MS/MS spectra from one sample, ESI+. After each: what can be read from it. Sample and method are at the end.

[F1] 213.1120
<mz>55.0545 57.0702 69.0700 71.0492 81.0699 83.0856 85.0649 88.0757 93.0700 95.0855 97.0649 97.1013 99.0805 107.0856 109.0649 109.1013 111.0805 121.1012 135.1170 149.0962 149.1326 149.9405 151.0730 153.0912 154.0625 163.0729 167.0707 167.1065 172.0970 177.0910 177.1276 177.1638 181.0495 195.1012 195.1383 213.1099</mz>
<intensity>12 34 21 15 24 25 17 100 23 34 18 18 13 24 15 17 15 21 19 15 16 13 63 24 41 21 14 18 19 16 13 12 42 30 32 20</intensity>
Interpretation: Ion C11H17O4+, likely [M+H]+ of C11H16O4; structure open. Retention 1.0 min.
Peak formulas, by exact mass: 55.0545 C4H7+; 57.0702 C4H9+; 69.0700 C5H9+; 71.0492 C4H7O+; 81.0699 C6H9+; 83.0856 C6H11+; 85.0649 C5H9O+; 93.0700 C7H9+; 95.0855 C7H11+; 97.0649 C6H9O+; 97.1013 C7H13+; 99.0805 C6H11O+; 107.0856 C8H11+; 109.0649 C7H9O+; 109.1013 C8H13+; 111.0805 C7H11O+; 121.1012 C9H13+ (C2H4O4 lost); 135.1170 C10H15+ (CH2O4 lost); 149.0962 C10H13O+ (CH2O2 + H2O lost); 153.0912 C9H13O2+ (C2H4O2 lost); 154.0625 C8H10O3+•; 167.0707 C9H11O3+ (C2H6O lost); 167.1065 C10H15O2+ (CH2O2 lost); 177.0910 C11H13O2+ (2 H2O lost); 195.1012 C11H15O3+ (H2O lost); 213.1099 C11H17O4+ (precursor)

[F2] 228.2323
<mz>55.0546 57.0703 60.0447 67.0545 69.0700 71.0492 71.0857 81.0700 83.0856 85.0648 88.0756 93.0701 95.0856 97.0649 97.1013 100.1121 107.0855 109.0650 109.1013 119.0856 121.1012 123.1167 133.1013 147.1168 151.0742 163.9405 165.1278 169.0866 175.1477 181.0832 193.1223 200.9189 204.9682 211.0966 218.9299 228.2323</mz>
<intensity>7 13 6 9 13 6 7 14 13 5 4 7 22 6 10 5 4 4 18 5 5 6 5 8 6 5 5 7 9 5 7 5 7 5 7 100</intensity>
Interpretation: Tentative composition C14H30NO+. Retention 0.8 min.
Possible structures for C14H29NO [M+H]+ (probability): Tetradecanamide, CCCCCCCCCCCCCC(N)=O: 10%; something else: 90%
Peak formulas, by exact mass: 55.0546 C4H7+; 57.0703 C4H9+; 60.0447 C2H6NO+; 67.0545 C5H7+; 69.0700 C5H9+; 71.0492 C4H7O+; 71.0857 C5H11+; 81.0700 C6H9+; 83.0856 C6H11+; 85.0648 C5H9O+; 88.0756 C4H10NO+; 93.0701 C7H9+; 95.0856 C7H11+; 97.0649 C6H9O+; 97.1013 C7H13+; 100.1121 C6H14N+; 107.0855 C8H11+; 109.1013 C8H13+; 121.1012 C9H13+; 123.1167 C9H15+; 228.2323 C14H30NO+ (precursor)

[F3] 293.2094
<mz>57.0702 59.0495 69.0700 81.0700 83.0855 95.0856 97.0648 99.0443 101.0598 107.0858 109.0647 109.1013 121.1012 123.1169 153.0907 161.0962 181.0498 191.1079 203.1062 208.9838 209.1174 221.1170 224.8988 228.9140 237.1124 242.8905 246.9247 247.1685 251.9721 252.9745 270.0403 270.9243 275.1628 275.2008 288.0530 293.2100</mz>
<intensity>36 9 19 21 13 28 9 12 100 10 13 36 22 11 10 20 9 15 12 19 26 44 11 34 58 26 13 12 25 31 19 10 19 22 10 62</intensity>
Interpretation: Tentative composition C16H30NaO3+. This ion alone may not settle the call. Retention 1.0 min.

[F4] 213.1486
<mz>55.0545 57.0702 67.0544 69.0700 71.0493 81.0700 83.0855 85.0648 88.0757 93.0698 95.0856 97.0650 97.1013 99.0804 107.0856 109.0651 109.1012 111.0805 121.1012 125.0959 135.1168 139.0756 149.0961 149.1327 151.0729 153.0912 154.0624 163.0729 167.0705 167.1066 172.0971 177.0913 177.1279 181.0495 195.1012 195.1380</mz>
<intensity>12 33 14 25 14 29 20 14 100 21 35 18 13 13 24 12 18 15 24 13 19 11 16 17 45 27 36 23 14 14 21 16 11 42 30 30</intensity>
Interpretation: Ion C12H21O3+, likely [M+H]+ of C12H20O3; structure open. Retention 0.7 min.
Peak formulas, by exact mass: 55.0545 C4H7+; 57.0702 C4H9+; 67.0544 C5H7+; 69.0700 C5H9+; 71.0493 C4H7O+; 81.0700 C6H9+; 83.0855 C6H11+; 85.0648 C5H9O+; 93.0698 C7H9+; 95.0856 C7H11+; 97.0650 C6H9O+; 97.1013 C7H13+; 99.0804 C6H11O+; 107.0856 C8H11+; 109.0651 C7H9O+; 109.1012 C8H13+; 111.0805 C7H11O+; 121.1012 C9H13+ (C3H8O3 lost); 125.0959 C8H13O+ (C4H8O2 lost); 135.1168 C10H15+ (C2H6O3 lost); 139.0756 C8H11O2+ (C4H10O lost); 149.0961 C10H13O+ (C2H8O2 lost); 149.1327 C11H17+ (CH2O2 + H2O lost); 153.0912 C9H13O2+ (C3H8O lost); 167.1066 C10H15O2+ (C2H6O lost); 177.1279 C12H17O+ (2 H2O lost); 195.1380 C12H19O2+ (H2O lost)

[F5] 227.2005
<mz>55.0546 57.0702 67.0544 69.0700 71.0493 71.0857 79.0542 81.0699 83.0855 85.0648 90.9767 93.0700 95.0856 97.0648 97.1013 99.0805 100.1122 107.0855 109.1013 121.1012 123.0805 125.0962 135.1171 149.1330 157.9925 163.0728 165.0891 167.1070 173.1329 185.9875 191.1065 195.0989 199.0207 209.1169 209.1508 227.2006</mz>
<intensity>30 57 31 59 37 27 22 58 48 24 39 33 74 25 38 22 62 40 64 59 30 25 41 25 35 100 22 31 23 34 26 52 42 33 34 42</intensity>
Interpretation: Composition C14H27O2+; not identified further. Retention 0.9 min.
Peak formulas, by exact mass: 55.0546 C4H7+; 57.0702 C4H9+; 67.0544 C5H7+; 69.0700 C5H9+; 71.0493 C4H7O+; 71.0857 C5H11+; 79.0542 C6H7+; 81.0699 C6H9+; 83.0855 C6H11+; 85.0648 C5H9O+; 93.0700 C7H9+; 95.0856 C7H11+; 97.0648 C6H9O+; 97.1013 C7H13+; 99.0805 C6H11O+; 107.0855 C8H11+; 109.1013 C8H13+; 121.1012 C9H13+; 123.0805 C8H11O+; 125.0962 C8H13O+; 149.1330 C11H17+ (C3H10O2 lost); 227.2006 C14H27O2+ (precursor)

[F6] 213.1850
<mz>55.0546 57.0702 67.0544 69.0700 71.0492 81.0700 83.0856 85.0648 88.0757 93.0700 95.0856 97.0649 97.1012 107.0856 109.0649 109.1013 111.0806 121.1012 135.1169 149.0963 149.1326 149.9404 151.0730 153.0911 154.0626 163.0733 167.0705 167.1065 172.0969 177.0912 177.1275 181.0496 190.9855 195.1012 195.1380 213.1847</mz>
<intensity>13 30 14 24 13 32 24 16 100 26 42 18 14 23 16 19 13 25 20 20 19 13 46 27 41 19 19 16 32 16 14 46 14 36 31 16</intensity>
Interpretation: Ion C13H25O2+, likely [M+H]+ of C13H24O2; structure open. Retention 0.9 min.

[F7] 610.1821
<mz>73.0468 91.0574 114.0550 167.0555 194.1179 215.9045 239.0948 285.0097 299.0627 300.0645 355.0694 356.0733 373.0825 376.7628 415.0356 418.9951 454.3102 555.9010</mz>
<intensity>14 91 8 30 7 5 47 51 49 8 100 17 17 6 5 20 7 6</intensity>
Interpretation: Reads as siloxane background ion. Retention 0.7 min.

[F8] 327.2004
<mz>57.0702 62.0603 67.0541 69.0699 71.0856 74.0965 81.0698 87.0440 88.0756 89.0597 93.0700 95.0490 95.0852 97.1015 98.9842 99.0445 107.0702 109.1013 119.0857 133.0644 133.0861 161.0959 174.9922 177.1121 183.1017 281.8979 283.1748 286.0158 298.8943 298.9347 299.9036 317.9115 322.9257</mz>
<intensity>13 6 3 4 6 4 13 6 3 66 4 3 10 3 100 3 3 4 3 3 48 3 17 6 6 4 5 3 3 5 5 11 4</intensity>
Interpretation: Composition C14H31O8+; not identified further. Likely class: Organooxygen compounds. Retention 0.5 min.
Peak formulas, by exact mass: 57.0702 C4H9+; 69.0699 C5H9+; 71.0856 C5H11+; 81.0698 C6H9+; 87.0440 C4H7O2+; 89.0597 C4H9O2+; 95.0852 C7H11+; 109.1013 C8H13+; 133.0861 C6H13O3+; 177.1121 C8H17O4+; 283.1748 C12H27O7+ (C2H4O lost)

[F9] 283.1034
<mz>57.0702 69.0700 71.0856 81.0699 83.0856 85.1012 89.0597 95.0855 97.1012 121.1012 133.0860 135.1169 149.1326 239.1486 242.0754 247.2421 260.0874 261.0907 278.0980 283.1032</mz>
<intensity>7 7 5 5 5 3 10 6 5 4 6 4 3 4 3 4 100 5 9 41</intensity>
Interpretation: Tentative composition C11H15N4O5+. The call may need more than this one scan. Much of the strong signal is not assigned to this ion. Retention 0.7 min.

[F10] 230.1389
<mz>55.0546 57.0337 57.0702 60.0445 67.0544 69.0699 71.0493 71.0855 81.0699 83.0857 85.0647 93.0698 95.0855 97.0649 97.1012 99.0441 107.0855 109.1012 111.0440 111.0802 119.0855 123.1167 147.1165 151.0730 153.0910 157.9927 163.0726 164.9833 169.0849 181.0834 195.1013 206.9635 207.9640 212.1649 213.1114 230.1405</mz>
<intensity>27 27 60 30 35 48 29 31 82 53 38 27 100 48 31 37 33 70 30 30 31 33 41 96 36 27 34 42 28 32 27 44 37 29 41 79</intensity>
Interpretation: Losses from the precursor: NH3 to 213.1114, H2O + NH3 to 195.1013. By mass alone: 123.1167 C9H15+, 111.0802 C7H11O+, 111.0440 C6H7O2+, 109.1012 C8H13+, 107.0855 C8H11+, 99.0441 C5H7O2+, 97.1012 C7H13+, 97.0649 C6H9O+, 95.0855 C7H11+, 93.0698 C7H9+, 85.0647 C5H9O+, 83.0857 C6H11+, 81.0699 C6H9+, 71.0855 C5H11+, 71.0493 C4H7O+, 69.0699 C5H9+, 67.0544 C5H7+, 60.0445 C2H6NO+, 57.0702 C4H9+, 57.0337 C3H5O+, 55.0546 C4H7+. Formula: undetermined. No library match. Retention 0.6 min.

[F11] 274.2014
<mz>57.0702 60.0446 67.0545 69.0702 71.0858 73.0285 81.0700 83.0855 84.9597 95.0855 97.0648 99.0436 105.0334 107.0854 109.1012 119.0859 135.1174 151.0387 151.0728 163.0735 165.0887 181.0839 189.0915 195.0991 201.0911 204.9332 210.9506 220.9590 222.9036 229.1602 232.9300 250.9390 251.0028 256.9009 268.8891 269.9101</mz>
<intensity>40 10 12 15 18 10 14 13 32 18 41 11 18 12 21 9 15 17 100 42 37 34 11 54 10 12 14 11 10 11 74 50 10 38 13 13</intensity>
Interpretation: Tentative composition C14H28NO4+. Retention 1.0 min.

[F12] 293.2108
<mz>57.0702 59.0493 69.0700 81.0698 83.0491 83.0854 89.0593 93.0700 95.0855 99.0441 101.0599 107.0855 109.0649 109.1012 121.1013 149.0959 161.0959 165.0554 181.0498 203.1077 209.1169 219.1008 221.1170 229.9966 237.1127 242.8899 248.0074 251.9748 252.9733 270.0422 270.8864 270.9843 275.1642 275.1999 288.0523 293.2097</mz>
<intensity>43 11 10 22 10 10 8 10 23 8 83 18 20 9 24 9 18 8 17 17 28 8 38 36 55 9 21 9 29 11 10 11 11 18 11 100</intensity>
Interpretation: Tentative composition C18H29O3+. The call may need more than this one scan. Retention 0.5 min.
Peak formulas, by exact mass: 57.0702 C4H9+; 59.0493 C3H7O+; 69.0700 C5H9+; 81.0698 C6H9+; 83.0491 C5H7O+; 83.0854 C6H11+; 93.0700 C7H9+; 95.0855 C7H11+; 99.0441 C5H7O2+; 101.0599 C5H9O2+; 107.0855 C8H11+; 109.0649 C7H9O+; 109.1012 C8H13+; 121.1013 C9H13+; 149.0959 C10H13O+; 161.0959 C11H13O+; 165.0554 C9H9O3+; 209.1169 C12H17O3+ (C6H12 lost); 221.1170 C13H17O3+ (C5H12 lost); 275.1999 C18H27O2+ (H2O lost); 293.2097 C18H29O3+ (precursor)

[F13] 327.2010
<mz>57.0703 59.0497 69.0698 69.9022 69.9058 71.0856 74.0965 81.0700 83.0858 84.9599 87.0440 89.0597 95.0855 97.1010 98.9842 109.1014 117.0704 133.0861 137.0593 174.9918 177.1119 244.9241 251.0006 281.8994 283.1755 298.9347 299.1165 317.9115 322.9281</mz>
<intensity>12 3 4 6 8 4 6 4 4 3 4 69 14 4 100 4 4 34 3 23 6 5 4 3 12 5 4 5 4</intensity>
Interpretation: Composition C14H31O8+; not identified further. Likely class: Organooxygen compounds. Retention 1.1 min.
Peak formulas, by exact mass: 57.0703 C4H9+; 71.0856 C5H11+; 83.0858 C6H11+; 87.0440 C4H7O2+; 89.0597 C4H9O2+; 95.0855 C7H11+; 133.0861 C6H13O3+; 177.1119 C8H17O4+; 283.1755 C12H27O7+ (C2H4O lost)

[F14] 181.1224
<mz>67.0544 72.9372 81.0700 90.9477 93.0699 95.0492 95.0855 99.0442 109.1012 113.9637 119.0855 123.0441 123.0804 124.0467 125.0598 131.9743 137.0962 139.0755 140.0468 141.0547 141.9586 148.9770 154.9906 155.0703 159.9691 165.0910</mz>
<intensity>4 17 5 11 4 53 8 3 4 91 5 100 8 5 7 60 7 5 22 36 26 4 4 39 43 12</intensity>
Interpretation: Tentative composition C11H17O2+. Much of the strong signal is not assigned to this ion. Retention 1.0 min.

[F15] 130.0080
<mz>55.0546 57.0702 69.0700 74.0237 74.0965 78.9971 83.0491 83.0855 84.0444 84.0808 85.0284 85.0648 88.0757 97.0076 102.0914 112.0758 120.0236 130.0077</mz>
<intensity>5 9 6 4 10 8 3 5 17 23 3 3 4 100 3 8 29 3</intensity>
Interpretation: Formula: undetermined. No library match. Retention 0.5 min.

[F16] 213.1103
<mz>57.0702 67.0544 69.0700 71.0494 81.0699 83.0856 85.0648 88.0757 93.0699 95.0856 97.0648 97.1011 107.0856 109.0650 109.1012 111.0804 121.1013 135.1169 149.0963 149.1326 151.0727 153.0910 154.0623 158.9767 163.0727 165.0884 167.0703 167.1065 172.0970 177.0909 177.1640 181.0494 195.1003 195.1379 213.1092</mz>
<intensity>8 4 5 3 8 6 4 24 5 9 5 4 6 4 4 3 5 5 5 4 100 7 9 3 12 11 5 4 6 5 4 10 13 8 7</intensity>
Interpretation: Losses from the precursor: H2O to 195.1003. By mass alone: 172.0970 C8H14NO3+, 121.1013 C9H13+, 107.0856 C8H11+, 95.0856 C7H11+, 93.0699 C7H9+, 88.0757 C4H10NO+, 83.0856 C6H11+, 81.0699 C6H9+, 69.0700 C5H9+, 57.0702 C4H9+. Formula: undetermined. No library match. Retention 0.6 min.

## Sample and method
Instrument: Q Exactive
Run type: standard
Material: altertoxin II
Method: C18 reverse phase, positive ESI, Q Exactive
Extract: ethyl acetate
Study: Chemical and Genetic Fungal Diversity
MassIVE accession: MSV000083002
